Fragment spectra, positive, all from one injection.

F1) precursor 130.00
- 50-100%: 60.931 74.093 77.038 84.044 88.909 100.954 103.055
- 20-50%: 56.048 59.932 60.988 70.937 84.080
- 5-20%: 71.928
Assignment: Likely inorganic or metal-containing ion. This scan alone may not settle the call. RT 4.7 min.

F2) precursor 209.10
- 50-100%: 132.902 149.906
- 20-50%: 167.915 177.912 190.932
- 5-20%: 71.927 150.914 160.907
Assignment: Likely inorganic or metal-containing ion. RT 4.7 min.

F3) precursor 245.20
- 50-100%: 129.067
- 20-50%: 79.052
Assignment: Likely inorganic or metal-containing ion. This scan alone may not settle the call. RT 4.7 min.

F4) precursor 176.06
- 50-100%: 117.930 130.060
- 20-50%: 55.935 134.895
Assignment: Likely inorganic or metal-containing ion. This scan alone may not settle the call. RT 4.7 min.

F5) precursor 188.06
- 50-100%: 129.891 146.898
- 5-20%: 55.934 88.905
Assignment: Likely inorganic or metal-containing ion. This scan alone may not settle the call. RT 4.7 min.

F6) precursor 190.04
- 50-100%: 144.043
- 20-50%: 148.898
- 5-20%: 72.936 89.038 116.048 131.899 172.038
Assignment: Likely inorganic or metal-containing ion. This scan alone may not settle the call. RT 4.7 min.

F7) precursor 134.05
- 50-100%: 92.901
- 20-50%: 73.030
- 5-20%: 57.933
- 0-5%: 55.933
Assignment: Likely inorganic or metal-containing ion. This scan alone may not settle the call. RT 4.7 min.

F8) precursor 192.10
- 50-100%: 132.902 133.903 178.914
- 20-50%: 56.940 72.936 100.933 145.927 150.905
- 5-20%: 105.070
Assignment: Likely inorganic or metal-containing ion. This scan alone may not settle the call. The spectrum may be mixed. RT 4.7 min.

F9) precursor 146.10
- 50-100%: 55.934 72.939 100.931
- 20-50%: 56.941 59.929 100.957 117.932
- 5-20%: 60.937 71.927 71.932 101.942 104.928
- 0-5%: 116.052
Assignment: Likely inorganic or metal-containing ion. The spectrum may be mixed. RT 4.7 min.

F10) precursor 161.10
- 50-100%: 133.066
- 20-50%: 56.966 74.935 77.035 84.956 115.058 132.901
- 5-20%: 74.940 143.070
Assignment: Likely inorganic or metal-containing ion. This scan alone may not settle the call. The spectrum may be mixed. RT 4.7 min.

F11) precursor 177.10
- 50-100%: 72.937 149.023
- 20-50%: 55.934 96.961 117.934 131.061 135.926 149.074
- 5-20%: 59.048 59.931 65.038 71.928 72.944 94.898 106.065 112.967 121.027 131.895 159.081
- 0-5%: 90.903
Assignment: No formula scored well. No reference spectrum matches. RT 4.7 min.

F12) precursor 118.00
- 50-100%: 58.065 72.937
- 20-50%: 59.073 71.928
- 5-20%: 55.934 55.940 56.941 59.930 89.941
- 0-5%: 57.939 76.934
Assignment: Likely inorganic or metal-containing ion. RT 4.7 min.

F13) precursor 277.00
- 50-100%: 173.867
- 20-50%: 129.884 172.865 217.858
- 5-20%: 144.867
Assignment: Likely inorganic or metal-containing ion. This scan alone may not settle the call. RT 4.7 min.

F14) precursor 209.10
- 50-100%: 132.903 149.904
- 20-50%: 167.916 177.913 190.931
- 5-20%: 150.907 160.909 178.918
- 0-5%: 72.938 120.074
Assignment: Likely inorganic or metal-containing ion. RT 4.7 min.

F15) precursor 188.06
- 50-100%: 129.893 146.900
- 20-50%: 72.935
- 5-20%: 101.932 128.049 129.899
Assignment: Likely inorganic or metal-containing ion. RT 4.8 min.

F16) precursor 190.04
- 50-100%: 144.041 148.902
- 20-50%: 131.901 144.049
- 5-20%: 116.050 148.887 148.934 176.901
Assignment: Likely inorganic or metal-containing ion. RT 4.8 min.

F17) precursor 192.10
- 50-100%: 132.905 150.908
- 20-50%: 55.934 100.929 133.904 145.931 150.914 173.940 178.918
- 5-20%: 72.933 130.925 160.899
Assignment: Likely inorganic or metal-containing ion. The spectrum may be mixed. RT 4.8 min.

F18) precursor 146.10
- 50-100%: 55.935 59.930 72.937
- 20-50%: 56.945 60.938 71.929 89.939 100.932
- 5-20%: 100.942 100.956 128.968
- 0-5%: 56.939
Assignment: Likely inorganic or metal-containing ion. RT 4.8 min.

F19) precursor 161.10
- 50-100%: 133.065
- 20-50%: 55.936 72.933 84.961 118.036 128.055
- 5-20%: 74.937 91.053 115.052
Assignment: Likely inorganic or metal-containing ion. This scan alone may not settle the call. RT 4.8 min.

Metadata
MS platform: ABI Sciex 5600 TripleTOF
Preparation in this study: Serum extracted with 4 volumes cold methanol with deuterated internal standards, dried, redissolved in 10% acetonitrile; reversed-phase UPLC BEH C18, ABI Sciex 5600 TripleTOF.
Run details: run type: standard; chromatography: Reversed phase; ACQUITY UPLC BEH C18 (100 x 2.1mm,1.7um); material: Blood (serum)
Project: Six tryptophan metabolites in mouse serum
